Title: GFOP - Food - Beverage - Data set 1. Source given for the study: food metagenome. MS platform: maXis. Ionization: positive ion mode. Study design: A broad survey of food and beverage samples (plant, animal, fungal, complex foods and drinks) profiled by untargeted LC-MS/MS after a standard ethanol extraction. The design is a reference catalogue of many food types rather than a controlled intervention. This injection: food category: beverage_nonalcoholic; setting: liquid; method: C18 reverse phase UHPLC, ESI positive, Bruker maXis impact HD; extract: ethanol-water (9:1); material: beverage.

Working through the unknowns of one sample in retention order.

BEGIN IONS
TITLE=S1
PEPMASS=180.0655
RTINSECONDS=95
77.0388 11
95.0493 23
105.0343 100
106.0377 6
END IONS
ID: Composition C9H10NO3+; not identified further. Class: Benzene and substituted derivatives. This scan alone may not settle the call.
Peak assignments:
77.0388: C6H5+ loss of C3H5NO3
95.0493: C6H7O+ loss of C3H3NO2
105.0343: C7H5O+ loss of C2H5NO2

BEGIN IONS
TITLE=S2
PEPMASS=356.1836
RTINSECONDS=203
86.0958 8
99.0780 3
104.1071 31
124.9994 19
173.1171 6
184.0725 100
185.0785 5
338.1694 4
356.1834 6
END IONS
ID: Likely the lipid LPC 6:0 (C14H30NO7P, [M+H]+).
Peak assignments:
86.0958: C5H12N+
104.1071: C5H14NO+
124.9994: C2H6O4P+
173.1171: C9H17O3+ loss of C5H14NO4P
184.0725: C5H15NO4P+ loss of C9H16O3
356.1834: C14H31NO7P+ (precursor)

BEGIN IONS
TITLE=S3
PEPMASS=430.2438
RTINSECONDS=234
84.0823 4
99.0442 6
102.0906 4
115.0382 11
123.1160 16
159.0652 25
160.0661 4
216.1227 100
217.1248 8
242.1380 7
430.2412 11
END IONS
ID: Likely COC(=O)CCC(=O)OCCN1C(C)(C)CC(OC(=O)CCC(=O)OC)CC1(C)C (C21H35NO8, [M+H]+). Class: Carboxylic acids and derivatives.
Candidates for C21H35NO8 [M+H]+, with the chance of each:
COC(=O)CCC(=O)OCCN1C(C)(C)CC(OC(=O)CCC(=O)OC)CC1(C)C: 78%
not listed: 22%
Peak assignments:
99.0442: C5H7O2+
102.0906: C5H12NO+
115.0382: C5H7O3+ (*C(=O)CCC(=O)OC)
123.1160: C9H15+
159.0652: C7H11O4+ (*CCOC(=O)CCC(=O)OC)
216.1227: C10H18NO4+
242.1380: C12H20NO4+ loss of C9H16O4
430.2412: C21H36NO8+ (precursor)

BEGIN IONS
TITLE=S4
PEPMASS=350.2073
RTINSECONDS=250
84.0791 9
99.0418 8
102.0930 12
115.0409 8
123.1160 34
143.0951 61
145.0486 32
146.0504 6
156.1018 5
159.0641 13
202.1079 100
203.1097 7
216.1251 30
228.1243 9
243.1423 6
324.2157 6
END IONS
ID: Likely formula C18H27N3O4 ([M+H]+, ion C18H28N3O4+). Class: Carboxylic acids and derivatives. This scan alone may not settle the call.
Candidates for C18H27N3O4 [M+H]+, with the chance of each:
CCOC(=O)C(Cc1ccccc1)NC(=O)C(NC(=O)CN)C(C)C (in silico): 16%
not listed: 84%
Peak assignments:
123.1160: C9H15+
145.0486: C6H9O4+
156.1018: C8H14NO2+ loss of C10H14N2O2
159.0641: C7H11O4+ loss of C11H17N3
202.1079: C9H16NO4+ loss of C9H12N2
216.1251: C13H16N2O+•

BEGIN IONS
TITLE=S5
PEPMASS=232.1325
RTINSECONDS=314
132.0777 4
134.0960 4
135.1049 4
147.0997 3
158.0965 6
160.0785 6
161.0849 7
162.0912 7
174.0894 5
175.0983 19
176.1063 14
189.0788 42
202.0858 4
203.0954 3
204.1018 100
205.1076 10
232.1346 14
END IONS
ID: Likely formula C14H17NO2 ([M+H]+, ion C14H18NO2+).
Candidates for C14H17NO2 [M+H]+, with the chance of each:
6-ethoxy-2,2,4-trimethylquinolin-8-one, CCOC1=CC(=O)C2=NC(C)(C)C=C(C)C2=C1: 14%
not listed: 86%
Peak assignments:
158.0965: C11H12N+ loss of C3H6O2
162.0912: C10H12NO+ loss of C4H6O
175.0983: C11H13NO+•
176.1063: C11H14NO+ loss of C3H4O
189.0788: C11H11NO2+•
202.0858: C12H12NO2+ loss of C2H6
204.1018: C12H14NO2+ loss of C2H4
232.1346: C14H18NO2+ (precursor)

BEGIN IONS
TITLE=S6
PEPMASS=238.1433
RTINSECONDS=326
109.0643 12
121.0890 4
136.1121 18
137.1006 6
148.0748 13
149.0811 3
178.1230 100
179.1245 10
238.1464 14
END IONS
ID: Likely formula C13H19NO3 ([M+H]+, ion C13H20NO3+).
Peak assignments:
109.0643: C7H9O+ loss of C6H11NO2
136.1121: C9H14N+ loss of C4H6O3
148.0748: C9H10NO+ loss of C4H10O2
178.1230: C11H16NO+ loss of C2H4O2

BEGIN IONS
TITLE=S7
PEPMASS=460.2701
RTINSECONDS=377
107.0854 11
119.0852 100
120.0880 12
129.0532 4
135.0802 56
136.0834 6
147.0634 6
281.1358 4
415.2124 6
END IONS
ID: Likely formula C26H34O6 ([M+NH4]+, ion C26H38NO6+). This scan alone may not settle the call.
Peak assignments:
107.0854: C8H11+
119.0852: C9H11+
135.0802: C9H11O+
415.2124: C24H31O6+ loss of C2H7N

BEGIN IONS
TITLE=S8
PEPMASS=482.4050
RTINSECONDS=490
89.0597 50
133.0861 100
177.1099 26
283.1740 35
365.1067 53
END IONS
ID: Likely formula C25H52O7 ([M+NH4]+, ion C25H56NO7+). This scan alone may not settle the call.
Candidates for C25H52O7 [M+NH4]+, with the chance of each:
CCCCCCCCCCCCCOCCOCCOCCOCCOCCOCCO: 22%
CCCCCCCCCCCC(C)OCCOCCOCCOCCOCCOCCO (in silico): 6%
not listed: 72%
Peak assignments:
283.1740: C12H27O7+ loss of C13H29N

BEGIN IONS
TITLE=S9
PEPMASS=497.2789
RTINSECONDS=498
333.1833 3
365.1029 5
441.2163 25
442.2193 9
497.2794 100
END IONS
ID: Ion formula probably C32H37N2O3+. This scan alone may not settle the call.
Peak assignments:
441.2163: C28H29N2O3+ loss of C4H8
497.2794: C32H37N2O3+ (precursor)

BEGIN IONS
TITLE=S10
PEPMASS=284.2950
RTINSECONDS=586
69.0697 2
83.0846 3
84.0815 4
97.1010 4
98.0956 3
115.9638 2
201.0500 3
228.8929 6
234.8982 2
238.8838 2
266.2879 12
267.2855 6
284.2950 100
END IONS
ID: Likely formula C18H37NO ([M+H]+, ion C18H38NO+).

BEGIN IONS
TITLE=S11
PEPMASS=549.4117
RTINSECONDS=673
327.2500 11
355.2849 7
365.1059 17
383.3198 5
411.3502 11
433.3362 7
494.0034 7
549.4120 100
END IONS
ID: Ion formula probably C31H58NaO6+. This scan alone may not settle the call.

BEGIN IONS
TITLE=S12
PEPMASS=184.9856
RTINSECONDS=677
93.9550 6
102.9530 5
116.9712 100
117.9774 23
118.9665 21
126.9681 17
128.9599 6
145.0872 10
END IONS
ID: Likely inorganic or metal-containing ion.

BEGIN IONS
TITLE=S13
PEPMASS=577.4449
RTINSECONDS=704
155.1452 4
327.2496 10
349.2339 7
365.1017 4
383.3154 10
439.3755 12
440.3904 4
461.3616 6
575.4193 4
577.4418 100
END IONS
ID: Ion formula probably C33H62NaO6+.
Peak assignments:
327.2496: C17H36NaO4+
349.2339: C19H34NaO4+
383.3154: C23H43O4+ loss of C10H19NaO2
439.3755: C25H52NaO4+ loss of C8H10O2
577.4418: C33H62NaO6+ (precursor)

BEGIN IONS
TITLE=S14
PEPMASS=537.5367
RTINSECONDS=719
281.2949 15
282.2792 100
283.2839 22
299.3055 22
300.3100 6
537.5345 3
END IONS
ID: [M+H]+ of C34H68N2O2; a weak lead is N-[2-(hexadecanoylamino)ethyl]hexadecanamide, CCCCCCCCCCCCCCCC(=O)NCCNC(=O)CCCCCCCCCCCCCCC or something close to it.
Candidates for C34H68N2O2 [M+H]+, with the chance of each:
N-[2-(hexadecanoylamino)ethyl]hexadecanamide, CCCCCCCCCCCCCCCC(=O)NCCNC(=O)CCCCCCCCCCCCCCC: 68%
not listed: 32%
Peak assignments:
281.2949: C18H37N2+
282.2792: C18H36NO+
299.3055: C18H39N2O+
537.5345: C34H69N2O2+ (precursor)

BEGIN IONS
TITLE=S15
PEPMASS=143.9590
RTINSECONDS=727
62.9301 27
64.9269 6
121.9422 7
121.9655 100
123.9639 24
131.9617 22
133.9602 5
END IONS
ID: Likely inorganic or metal-containing ion.

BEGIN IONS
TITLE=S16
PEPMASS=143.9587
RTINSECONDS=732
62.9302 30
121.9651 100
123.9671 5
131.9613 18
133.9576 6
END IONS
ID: Likely inorganic or metal-containing ion.

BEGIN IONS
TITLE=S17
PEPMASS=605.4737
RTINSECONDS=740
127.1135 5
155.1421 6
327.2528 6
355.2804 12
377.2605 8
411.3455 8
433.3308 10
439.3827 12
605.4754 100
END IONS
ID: Likely formula C35H66O6 ([M+Na]+, ion C35H66NaO6+).
